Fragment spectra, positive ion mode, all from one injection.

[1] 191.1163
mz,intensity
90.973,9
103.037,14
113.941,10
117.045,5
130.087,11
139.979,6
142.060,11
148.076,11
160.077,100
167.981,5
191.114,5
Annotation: Likely formula C11H14N2O ([M+H]+, ion C11H15N2O+). Eluted at 0.7 min.
Ranked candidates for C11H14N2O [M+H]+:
- 16% N-Methylserotonin, CNCCc1c[nH]c2ccc(O)cc12
- 8% 3-(1,3-benzoxazol-2-yl)-N-methylpropan-1-amine, CNCCCc1nc2ccccc2o1
- 8% 2-HO-NMT, CNCCC1C(=O)Nc2ccccc21
- 68% not listed
Fragment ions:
- 160.077: C10H10NO+
- 148.076: C9H10NO+
- 117.045: C7H5N2+

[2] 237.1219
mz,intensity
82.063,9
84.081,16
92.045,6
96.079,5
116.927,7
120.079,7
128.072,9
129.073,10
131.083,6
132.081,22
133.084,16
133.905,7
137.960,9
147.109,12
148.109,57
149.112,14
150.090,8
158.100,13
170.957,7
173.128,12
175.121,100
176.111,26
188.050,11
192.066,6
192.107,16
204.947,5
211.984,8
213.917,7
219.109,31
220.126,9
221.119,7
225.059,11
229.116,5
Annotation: Ion formula probably C12H17N2O3+. Eluted at 1.2 min.
Ranked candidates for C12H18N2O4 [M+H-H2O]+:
- 30% pyrraline, NC(CCCCn1c(C=O)ccc1CO)C(=O)O
- 70% not listed
Fragment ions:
- 219.109: C12H15N2O2+
- 192.066: C10H10NO3+
- 175.121: C11H15N2+
- 150.090: C9H12NO+
- 132.081: C9H10N+
- 131.083: C10H11+
- 128.072: C6H10NO2+
- 120.079: C8H10N+
- 96.079: C6H10N+
- 84.081: C5H10N+
- 82.063: C5H8N+

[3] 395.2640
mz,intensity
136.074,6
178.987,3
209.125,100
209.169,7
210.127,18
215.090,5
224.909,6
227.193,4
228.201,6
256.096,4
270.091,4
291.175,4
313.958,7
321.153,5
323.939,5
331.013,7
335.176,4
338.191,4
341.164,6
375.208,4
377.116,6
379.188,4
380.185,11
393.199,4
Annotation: Ion formula probably C20H35N4O4+. This scan alone may not settle the call. Eluted at 1.2 min.
Fragment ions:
- 215.090: C11H11N4O+

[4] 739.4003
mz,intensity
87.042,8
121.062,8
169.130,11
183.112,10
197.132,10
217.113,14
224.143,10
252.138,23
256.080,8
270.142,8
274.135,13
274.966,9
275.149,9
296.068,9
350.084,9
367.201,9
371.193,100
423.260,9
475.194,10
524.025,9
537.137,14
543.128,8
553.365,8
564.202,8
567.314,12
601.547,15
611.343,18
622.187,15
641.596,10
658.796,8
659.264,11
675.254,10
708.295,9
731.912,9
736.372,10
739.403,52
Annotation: Fragments with one fitting formula: 87.042 C4H7O2+. Eluted at 2.3 min.

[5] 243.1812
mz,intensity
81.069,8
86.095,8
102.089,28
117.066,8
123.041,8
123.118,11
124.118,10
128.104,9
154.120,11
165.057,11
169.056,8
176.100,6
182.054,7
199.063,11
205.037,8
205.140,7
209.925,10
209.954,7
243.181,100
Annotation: Fragments with one fitting formula: 123.118 C9H15+, 86.095 C5H12N+. Commonly read as 86.095 (leucine or isoleucine immonium), though other structures fit. Eluted at 2.3 min.

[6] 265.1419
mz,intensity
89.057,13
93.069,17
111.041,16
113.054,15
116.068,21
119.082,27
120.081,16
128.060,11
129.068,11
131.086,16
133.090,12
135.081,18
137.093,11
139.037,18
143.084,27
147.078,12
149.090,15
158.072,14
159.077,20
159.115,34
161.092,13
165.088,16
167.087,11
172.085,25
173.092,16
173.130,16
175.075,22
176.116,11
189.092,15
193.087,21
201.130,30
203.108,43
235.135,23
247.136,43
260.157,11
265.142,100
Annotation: Neutral losses: C6H10O4 to 119.082. Fragments with one fitting formula: 116.068 C5H10NO2+. Eluted at 2.5 min.

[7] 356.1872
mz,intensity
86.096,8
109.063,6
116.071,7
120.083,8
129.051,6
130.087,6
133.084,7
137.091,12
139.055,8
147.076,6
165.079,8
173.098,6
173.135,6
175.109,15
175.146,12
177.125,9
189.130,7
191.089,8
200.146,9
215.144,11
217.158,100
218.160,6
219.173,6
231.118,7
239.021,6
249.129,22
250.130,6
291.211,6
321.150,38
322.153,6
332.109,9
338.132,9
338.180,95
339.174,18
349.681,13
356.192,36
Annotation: Neutral losses: H2O + NH3 to 321.150. Ranked ion formulas (unconfirmed): C18H30NO4S+ (79% of fragment height). Assuming C18H30NO4S+: fragment formulas: 338.180 C18H28NO3S+, 321.150 C18H25O3S+, 249.129 C15H21OS+, 231.118 C15H19S+, 219.173 C15H23O+, 217.158 C15H21O+, 200.146 C11H22NS+, 191.089 C12H15S+, 189.130 C10H21OS+, 177.125 C12H17O+, 175.146 C13H19+, 175.109 C12H15O+, 173.135 C10H21S+, 173.098 C9H17OS+, 139.055 C11H7+, 130.087 C6H12NO2+, 120.083 C5H14NS+, 116.071 C5H10NO2+, 109.063 C7H9O+, 86.096 C5H12N+. Eluted at 2.8 min.

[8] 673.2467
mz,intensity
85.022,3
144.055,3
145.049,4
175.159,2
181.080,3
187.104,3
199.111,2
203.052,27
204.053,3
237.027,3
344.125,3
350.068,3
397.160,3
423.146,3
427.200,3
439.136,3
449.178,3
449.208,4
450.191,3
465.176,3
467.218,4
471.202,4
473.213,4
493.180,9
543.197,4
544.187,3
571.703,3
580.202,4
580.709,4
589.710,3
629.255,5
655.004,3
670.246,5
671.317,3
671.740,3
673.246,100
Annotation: Ion formula probably C32H42NaO14+. Eluted at 2.8 min.
Ranked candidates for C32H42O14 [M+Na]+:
- 14% CC1(C)OC2CC(=O)OCC23C1CC(=O)C1(C)C3CCC(C)(C(OC2OC(CO)C(O)C(O)C2O)c2ccoc2)C12OC2C(=O)O
- 86% not listed
Fragment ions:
- 673.246: C32H42NaO14+ precursor
- 629.255: C31H42NaO12+
- 493.180: C26H30NaO8+
- 145.049: C6H9O4+

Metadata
Sample origin: Homo sapiens
Instrument: maXis impact HD
Sample: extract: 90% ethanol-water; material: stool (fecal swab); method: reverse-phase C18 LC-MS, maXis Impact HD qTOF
Title: American Gut Phase 1 - Metabolomics
MassIVE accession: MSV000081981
